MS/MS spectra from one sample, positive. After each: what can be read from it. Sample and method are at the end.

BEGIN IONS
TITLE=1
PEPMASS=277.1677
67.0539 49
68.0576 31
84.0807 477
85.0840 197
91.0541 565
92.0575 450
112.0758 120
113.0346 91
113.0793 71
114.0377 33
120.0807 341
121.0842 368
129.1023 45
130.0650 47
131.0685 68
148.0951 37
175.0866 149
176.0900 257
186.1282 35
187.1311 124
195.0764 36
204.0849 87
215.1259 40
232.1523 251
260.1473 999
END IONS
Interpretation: Small ions: 120.0807 C8H10N+, 113.0346 C4H5N2O2+, 112.0758 C6H10NO+, 91.0541 C7H7+, 84.0807 C5H10N+. Often a marker: 120.0807 (phenylalanine immonium), 91.0541 (benzyl or tropylium), 84.0807 (lysine or pipecolate immonium); isomers are possible. The spectrum may be mixed. Observed at 315 s. CE 50.

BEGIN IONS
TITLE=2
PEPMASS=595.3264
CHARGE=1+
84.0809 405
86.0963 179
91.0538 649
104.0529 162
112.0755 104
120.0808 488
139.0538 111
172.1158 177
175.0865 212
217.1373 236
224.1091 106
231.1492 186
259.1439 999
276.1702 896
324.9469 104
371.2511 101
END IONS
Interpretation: Small ions: 120.0808 C8H10N+, 112.0755 C6H10NO+, 91.0538 C7H7+, 86.0963 C5H12N+, 84.0809 C5H10N+. Often a marker: 120.0808 (phenylalanine immonium), 91.0538 (benzyl or tropylium), 86.0963 (leucine or isoleucine immonium); isomers are possible. Observed at 315 s. CE 50.

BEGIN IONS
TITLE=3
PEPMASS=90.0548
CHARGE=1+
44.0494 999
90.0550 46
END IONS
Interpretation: Ion C3H8NO2+, likely [M+H]+ of C3H7NO2; structure open. Class: Carboxylic acids and derivatives. A better scan would help confirm this. Observed at 316 s. CE 50.
Possible structures for C3H7NO2 [M+H]+ (probability): 46% Alanine, CC(N)C(=O)O; 12% Sarcosine, CNCC(=O)O; 42% other
Peaks: 44.0494: C2H6N+ (loss of CH2O2); 90.0550: C3H8NO2+ precursor

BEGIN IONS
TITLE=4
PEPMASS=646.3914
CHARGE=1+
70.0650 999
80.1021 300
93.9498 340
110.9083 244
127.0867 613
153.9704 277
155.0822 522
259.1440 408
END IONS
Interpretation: Best ion formula, uncertain: C32H52N7O7+. A better scan would help confirm this. Observed at 316 s. CE 50.
Peaks: 70.0650: C4H8N+; 127.0867: C6H11N2O+; 155.0822: C7H11N2O2+; 259.1440: C15H19N2O2+

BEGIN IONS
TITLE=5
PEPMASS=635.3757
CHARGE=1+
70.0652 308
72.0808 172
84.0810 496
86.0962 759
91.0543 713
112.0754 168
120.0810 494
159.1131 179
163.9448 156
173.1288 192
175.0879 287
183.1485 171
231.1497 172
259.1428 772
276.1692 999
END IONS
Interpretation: Best ion formula, uncertain: C31H51N6O8+. Observed at 316 s. CE 50.
Peaks: 70.0652: C4H8N+; 72.0808: C4H10N+; 84.0810: C5H10N+; 86.0962: C5H12N+; 91.0543: C7H7+; 112.0754: C6H10NO+; 120.0810: C8H10N+; 159.1131: C7H15N2O2+; 173.1288: C8H17N2O2+; 183.1485: C10H19N2O+; 231.1497: C14H19N2O+; 259.1428: C13H17N5O+•; 276.1692: C13H20N6O+•

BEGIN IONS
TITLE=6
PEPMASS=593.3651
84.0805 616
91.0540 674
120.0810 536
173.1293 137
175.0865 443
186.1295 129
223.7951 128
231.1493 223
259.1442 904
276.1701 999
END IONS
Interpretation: Small ions: 120.0810 C8H10N+, 91.0540 C7H7+, 84.0805 C5H10N+. Often a marker: 120.0810 (phenylalanine immonium), 91.0540 (benzyl or tropylium), 84.0805 (lysine or pipecolate immonium); isomers are possible. Observed at 317 s. CE 50.

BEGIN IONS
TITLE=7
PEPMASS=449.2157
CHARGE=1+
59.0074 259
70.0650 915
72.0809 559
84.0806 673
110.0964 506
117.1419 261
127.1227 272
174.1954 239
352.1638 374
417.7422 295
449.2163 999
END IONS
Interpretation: Likely CC(C)C(N)C(=O)NC(C(=O)N1CCCC1C(=O)N1CCCC1C(=O)O)C(C)C or a close isomer (C20H34N4O5, [M+K]+). Class: Polypeptides. Another ion of the same compound would help confirm this. Observed at 317 s. CE 50.
Peaks: 70.0650: C4H8N+; 72.0809: C4H10N+; 84.0806: C5H10N+; 110.0964: C7H12N+; 127.1227: C7H15N2+; 174.1954: C9H24N3+; 352.1638: C15H27KN3O4+ (loss of C5H7NO); 449.2163: C20H34KN4O5+ precursor

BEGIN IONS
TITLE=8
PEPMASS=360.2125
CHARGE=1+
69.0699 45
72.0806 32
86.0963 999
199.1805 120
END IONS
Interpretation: Ion C16H30N3O6+, likely [M+H]+ of C16H29N3O6; structure open. Observed at 317 s. CE 50.
Possible structures for C16H29N3O6 [M+H]+ (probability): 11% Ile-Ile-Asp, CCC(C)C(N)C(=O)NC(C(=O)NC(CC(=O)O)C(=O)O)C(C)CC; 9% Ile-Leu-Asp, CCC(C)C(N)C(=O)NC(CC(C)C)C(=O)NC(CC(=O)O)C(=O)O; 8% Leu-Ile-Asp, CCC(C)C(NC(=O)C(N)CC(C)C)C(=O)NC(CC(=O)O)C(=O)O; 6% Leu-Leu-Asp, CC(C)CC(N)C(=O)NC(CC(C)C)C(=O)NC(CC(=O)O)C(=O)O; 66% other
Peaks: 69.0699: C5H9+; 86.0963: C5H12N+; 199.1805: C11H23N2O+ (loss of C5H7NO5)

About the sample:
Mass spectrometer: Thermo Orbitrap Exploris 240
Sample: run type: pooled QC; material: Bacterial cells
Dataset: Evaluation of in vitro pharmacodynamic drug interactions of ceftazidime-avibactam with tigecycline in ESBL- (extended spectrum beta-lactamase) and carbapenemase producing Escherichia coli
